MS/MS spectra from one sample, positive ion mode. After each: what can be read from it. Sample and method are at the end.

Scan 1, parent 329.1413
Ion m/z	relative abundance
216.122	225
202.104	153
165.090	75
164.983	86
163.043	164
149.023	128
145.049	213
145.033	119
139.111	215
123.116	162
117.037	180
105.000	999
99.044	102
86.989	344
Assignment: By mass alone: 123.116 C9H15+, 99.044 C5H7O2+. Retention 209 s.

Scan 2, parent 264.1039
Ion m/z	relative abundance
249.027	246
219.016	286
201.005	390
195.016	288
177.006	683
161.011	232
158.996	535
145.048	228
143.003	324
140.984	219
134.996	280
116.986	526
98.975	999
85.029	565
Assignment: By mass alone: 85.029 C4H5O2+. Retention 197 s.

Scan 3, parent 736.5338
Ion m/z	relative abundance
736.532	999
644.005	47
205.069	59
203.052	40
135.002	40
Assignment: A weak lead: HexCer 34:2;O3, C40H75NO9, [M+Na]+. Retention 569 s.
Annotated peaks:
m/z 736.532 precursor
m/z 203.052 C6H12NaO6+

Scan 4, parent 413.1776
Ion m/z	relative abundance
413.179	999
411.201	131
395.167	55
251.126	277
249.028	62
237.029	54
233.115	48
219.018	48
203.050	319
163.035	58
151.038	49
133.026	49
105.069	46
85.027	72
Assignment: Ion formula C18H30NaO9+; adduct and structure open. A better scan would help confirm this. Retention 189 s.

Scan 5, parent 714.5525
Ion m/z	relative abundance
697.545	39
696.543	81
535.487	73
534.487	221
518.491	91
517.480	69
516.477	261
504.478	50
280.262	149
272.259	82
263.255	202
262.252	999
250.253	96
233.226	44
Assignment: A weak lead: HexCer 34:2;O3, C40H75NO9, [M+H]+. Retention 567 s.
Annotated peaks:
m/z 696.543 C40H74NO8+
m/z 534.487 C34H64NO3+
m/z 518.491 C34H64NO2+
m/z 516.477 C34H62NO2+
m/z 504.478 C33H62NO2+
m/z 280.262 C18H34NO+
m/z 272.259 C16H34NO2+
m/z 262.252 C18H32N+
m/z 250.253 C17H32N+
m/z 233.226 C17H29+

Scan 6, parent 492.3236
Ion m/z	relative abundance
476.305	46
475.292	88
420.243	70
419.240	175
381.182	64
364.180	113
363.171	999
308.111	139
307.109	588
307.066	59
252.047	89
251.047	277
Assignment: [M+NH4]+ of C28H43O4P; best candidate, uncertain: bis(2,4-ditert-butylphenyl) hydrogen phosphate, CC(C)(C)c1ccc(OP(=O)(O)Oc2ccc(C(C)(C)C)cc2C(C)(C)C)c(C(C)(C)C)c1. Class: Organic phosphoric acids and derivatives. Retention 480 s.
Annotated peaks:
m/z 475.292 C28H44O4P+
m/z 364.180 C20H29O4P+•
m/z 363.171 C20H28O4P+
m/z 307.109 C16H20O4P+
Candidates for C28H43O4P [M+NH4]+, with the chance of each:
bis(2,4-ditert-butylphenyl) hydrogen phosphate, CC(C)(C)c1ccc(OP(=O)(O)Oc2ccc(C(C)(C)C)cc2C(C)(C)C)c(C(C)(C)C)c1 0.63
bis(2,6-ditert-butylphenyl) hydrogen phosphate, CC(C)(C)c1cccc(C(C)(C)C)c1OP(=O)(O)Oc1c(C(C)(C)C)cccc1C(C)(C)C 0.04
bis(3,5-ditert-butylphenyl) hydrogen phosphate, CC(C)(C)c1cc(OP(=O)(O)Oc2cc(C(C)(C)C)cc(C(C)(C)C)c2)cc(C(C)(C)C)c1 0.03
not listed 0.30

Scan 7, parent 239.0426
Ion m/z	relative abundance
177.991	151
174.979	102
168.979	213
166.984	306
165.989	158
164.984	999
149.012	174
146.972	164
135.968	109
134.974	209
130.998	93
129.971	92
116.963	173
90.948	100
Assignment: Reads as inorganic or metal-containing ion. Retention 740 s.

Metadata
Source: Malus domestica
MS platform: maXis
Study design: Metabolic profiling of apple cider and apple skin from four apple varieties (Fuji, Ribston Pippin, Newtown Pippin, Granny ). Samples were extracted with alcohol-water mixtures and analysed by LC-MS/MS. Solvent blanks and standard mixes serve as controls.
Material: apple cider
Extract: ethanol-water (9:1)
Strain: Fuji
Method: maXis Impact HD, C18, positive
Tags: apple cider
